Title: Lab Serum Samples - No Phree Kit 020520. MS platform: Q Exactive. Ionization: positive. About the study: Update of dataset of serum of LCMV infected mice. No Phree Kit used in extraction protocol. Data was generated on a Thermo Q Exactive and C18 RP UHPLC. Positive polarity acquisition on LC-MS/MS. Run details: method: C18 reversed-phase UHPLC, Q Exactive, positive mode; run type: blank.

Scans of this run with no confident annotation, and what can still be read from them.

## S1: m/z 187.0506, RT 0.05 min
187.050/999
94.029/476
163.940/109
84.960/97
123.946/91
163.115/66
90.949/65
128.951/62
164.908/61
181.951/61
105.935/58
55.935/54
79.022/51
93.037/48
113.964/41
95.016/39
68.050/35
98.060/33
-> The ion at 94.029 would be the monomer if this is a proton-bound dimer. Small ions: 94.029 C5H4NO+.

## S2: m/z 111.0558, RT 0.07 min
94.029/999 = C5H4NO+
68.050/793 = C4H6N+
70.943/660
111.056/539 = C5H7N2O+ precursor
88.953/260
83.050/90
69.071/75
69.935/67
55.055/60 = C4H7+
106.964/59
105.004/58
84.045/56 = C4H6NO+
83.061/55 = C4H7N2+
100.025/44
51.941/39
68.943/39
93.045/32
84.082/30
-> Ion C5H7N2O+, likely [M+H]+ of C5H6N2O; structure open. (p = 0.86).
Structure candidates for C5H6N2O [M+H]+, most likely first: 1H-Pyrrole-2-carboxamide, NC(=O)c1ccc[nH]1: 0.08; 1,3-dihydro-1,3-diazepin-2-one, O=C1NC=CC=CN1: 0.08; 2,4-diazabicyclo[3.2.0]hept-6-en-3-one, O=C1NC2C=CC2N1: 0.03; not listed: 0.81

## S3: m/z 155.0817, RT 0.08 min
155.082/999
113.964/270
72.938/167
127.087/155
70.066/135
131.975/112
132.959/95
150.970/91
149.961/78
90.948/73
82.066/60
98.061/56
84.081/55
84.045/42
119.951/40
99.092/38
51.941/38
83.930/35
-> Ion formula C7H11N2O2+; adduct and structure open.

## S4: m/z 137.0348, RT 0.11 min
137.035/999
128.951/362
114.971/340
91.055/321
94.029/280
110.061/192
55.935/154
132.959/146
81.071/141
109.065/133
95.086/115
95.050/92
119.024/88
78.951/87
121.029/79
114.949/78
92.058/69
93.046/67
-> Tentative composition C6H5N2O2+.

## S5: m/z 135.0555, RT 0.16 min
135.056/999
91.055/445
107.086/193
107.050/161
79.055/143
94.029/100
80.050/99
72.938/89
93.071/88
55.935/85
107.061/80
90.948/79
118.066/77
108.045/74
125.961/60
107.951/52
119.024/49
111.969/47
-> Ion formula C7H7N2O+; adduct and structure open.

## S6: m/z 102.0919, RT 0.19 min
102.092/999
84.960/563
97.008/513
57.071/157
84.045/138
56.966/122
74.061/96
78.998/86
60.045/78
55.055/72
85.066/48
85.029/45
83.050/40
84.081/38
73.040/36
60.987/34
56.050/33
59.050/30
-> Ion formula C5H12NO+; adduct and structure open.

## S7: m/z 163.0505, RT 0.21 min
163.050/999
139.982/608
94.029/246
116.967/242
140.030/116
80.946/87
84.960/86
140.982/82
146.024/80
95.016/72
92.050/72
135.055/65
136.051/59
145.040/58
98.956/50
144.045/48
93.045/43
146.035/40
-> Tentative composition C8H7N2O2+. The call may need more than this one scan.

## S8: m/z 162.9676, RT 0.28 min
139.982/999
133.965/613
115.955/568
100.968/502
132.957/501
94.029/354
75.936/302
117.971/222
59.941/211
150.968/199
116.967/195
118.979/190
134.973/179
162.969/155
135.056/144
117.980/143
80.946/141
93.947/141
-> Reads as inorganic or metal-containing ion. (p = 0.80)

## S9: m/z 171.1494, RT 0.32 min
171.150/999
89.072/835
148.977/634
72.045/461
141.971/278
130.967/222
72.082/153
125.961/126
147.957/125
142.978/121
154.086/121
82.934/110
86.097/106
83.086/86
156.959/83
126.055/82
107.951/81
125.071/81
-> Tentative composition C9H19N2O+. The call may need more than this one scan.

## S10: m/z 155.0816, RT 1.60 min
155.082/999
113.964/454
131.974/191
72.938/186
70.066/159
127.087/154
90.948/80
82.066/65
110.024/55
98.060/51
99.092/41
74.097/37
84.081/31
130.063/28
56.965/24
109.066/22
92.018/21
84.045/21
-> Ion formula C7H11N2O2+; adduct and structure open.

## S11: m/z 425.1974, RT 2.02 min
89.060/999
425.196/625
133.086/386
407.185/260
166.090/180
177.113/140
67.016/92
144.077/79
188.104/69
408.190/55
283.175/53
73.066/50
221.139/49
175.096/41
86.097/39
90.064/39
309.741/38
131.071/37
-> Small ions: 144.077 C5H10N3O2+, 89.060 C4H9O2+, 73.066 C4H9O+. Commonly read as 89.060 (polyethylene glycol unit), though other structures fit.

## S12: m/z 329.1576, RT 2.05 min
329.157/999 = C14H26NaO7+ precursor
255.121/380 = C11H20NaO5+
171.014/366
183.063/271 = C7H12NaO4+
197.079/252 = C8H14NaO4+
181.084/242 = C8H14NaO3+
123.042/210 = C5H8NaO2+
137.058/206 = C6H10NaO2+
89.060/100 = C4H9O2+
138.066/96
95.047/92 = C4H8NaO+
239.113/85 = C9H19O7+
80.024/82
155.020/80 = C3H7O7+
307.213/73
153.005/64 = C3H5O7+
158.071/60
-> Ion C14H26NaO7+, likely [M+Na]+ of C14H26O7; structure open. (p = 0.78)

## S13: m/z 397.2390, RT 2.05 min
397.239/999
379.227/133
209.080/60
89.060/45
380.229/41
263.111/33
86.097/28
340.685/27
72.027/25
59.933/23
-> Small ions: 89.060 C4H9O2+, 86.097 C5H12N+. Commonly read as 89.060 (polyethylene glycol unit), 86.097 (leucine or isoleucine immonium), though other structures fit.

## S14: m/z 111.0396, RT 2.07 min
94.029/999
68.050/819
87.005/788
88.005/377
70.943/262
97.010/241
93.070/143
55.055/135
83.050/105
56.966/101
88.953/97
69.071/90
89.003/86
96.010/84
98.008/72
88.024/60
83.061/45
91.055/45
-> No annotation.

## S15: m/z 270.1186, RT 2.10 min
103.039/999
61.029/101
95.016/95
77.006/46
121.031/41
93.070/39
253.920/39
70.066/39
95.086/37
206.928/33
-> Ranked ion formulas (unconfirmed): C9H20NO8+ (63% of fragment height). Top candidate: [M+NH4]+ of C9H16O8. Assuming C9H20NO8+: peaks explained: 103.039 C4H7O3+, 61.029 C2H5O2+.

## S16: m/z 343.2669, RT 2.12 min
95.017/999 = C2H7O2S+
325.258/422 = C20H37OS+
81.071/339 = C6H9+
95.086/312 = C7H11+
77.006/237 = C2H5OS+
67.055/211 = C5H7+
109.102/191 = C8H13+
83.086/142 = C6H11+
69.071/133 = C5H9+
58.066/125
123.117/99 = C9H15+
97.102/87 = C7H13+
326.259/85
96.016/67
343.265/62 = C20H39O2S+ precursor
55.055/55 = C4H7+
123.042/54
117.038/53 = C5H9OS+
-> Tentative composition C20H39O2S+. (p = 0.62).
Structure candidates for C20H38O2S [M+H]+, most likely first: CCCCCC=CCC=CCCCCCCCCS(=O)CCO (in silico): 0.16; not listed: 0.84

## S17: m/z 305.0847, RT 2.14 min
305.085/999 = C10H18NaO9+ precursor
275.074/291
245.064/287 = C8H14NaO7+
215.053/192 = C7H12NaO6+
103.039/151 = C4H7O3+
185.043/50 = C6H10NaO5+
276.078/29
246.067/23
151.088/13
61.029/13 = C2H5O2+
215.090/11
70.969/10
-> Tentative composition C10H18NaO9+. (p = 0.62)

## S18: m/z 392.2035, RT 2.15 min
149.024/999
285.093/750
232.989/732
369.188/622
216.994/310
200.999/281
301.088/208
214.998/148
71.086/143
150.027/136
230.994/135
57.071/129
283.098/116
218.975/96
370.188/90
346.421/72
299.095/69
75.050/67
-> Small ions: 71.086 C5H11+, 57.071 C4H9+.

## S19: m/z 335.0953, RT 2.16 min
335.095/999 = C11H20NaO10+ precursor
275.074/337 = C9H16NaO8+
305.085/285 = C10H18NaO9+
245.063/284
215.053/175 = C7H12NaO6+
103.040/163 = C4H7O3+
306.088/41
185.043/37 = C6H10NaO5+
276.079/35
246.064/21
169.146/20
142.159/18
190.196/18
58.088/15
52.053/14
-> Ion C11H20NaO10+, likely [M+Na]+ of C11H20O10; structure open. (p = 0.89).
Structure candidates for C11H20O10 [M+Na]+, most likely first: CC(=O)OCOCOCOCOCOCOCOC(C)=O: 0.17; not listed: 0.83

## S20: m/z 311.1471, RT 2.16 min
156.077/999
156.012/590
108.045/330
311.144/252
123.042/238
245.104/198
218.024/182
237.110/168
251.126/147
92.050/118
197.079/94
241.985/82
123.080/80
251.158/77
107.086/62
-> Tentative composition C14H24NaO6+. The call may need more than this one scan.

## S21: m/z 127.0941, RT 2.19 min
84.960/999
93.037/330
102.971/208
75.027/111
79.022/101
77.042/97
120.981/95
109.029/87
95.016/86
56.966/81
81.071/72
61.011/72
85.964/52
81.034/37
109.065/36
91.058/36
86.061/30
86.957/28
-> Unassigned.

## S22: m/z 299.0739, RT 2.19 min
299.074/999 = C11H16NaO8+ precursor
227.053/225 = C8H12NaO6+
95.017/139
269.064/89 = C10H14NaO7+
209.043/73 = C8H10NaO5+
77.006/33
93.070/30 = C7H9+
95.086/29 = C7H11+
81.071/27 = C6H9+
163.033/27
69.071/26 = C5H9+
67.055/24 = C5H7+
103.040/22 = C4H7O3+
101.061/21 = C5H9O2+
202.944/20
194.102/20
222.963/20
195.907/19
-> Tentative composition C11H16NaO8+. Another ion of the same compound would help confirm this. (p = 0.84)

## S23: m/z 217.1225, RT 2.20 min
161.060/999 = C10H9O2+
57.071/571 = C4H9+
217.123/412 = C14H17O2+ precursor
194.941/127
166.946/79
212.952/68
184.957/61
162.063/61
149.013/52
95.017/34
177.007/30
163.147/25
69.071/21
-> Tentative composition C14H17O2+. The call may need more than this one scan. (p = 0.83)

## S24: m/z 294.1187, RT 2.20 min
115.039/999 = C5H7O3+
123.042/234
235.132/133
133.050/87 = C5H9O4+
84.896/78
123.081/77 = C8H11O+
-> Tentative composition C11H20NO8+. (p = 0.86)

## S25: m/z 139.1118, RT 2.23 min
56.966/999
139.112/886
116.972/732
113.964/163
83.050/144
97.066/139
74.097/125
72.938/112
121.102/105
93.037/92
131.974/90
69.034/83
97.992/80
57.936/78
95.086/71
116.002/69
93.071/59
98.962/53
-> Tentative composition C9H15O+. The call may need more than this one scan. Some main peaks are unassigned, so the spectrum may be mixed.
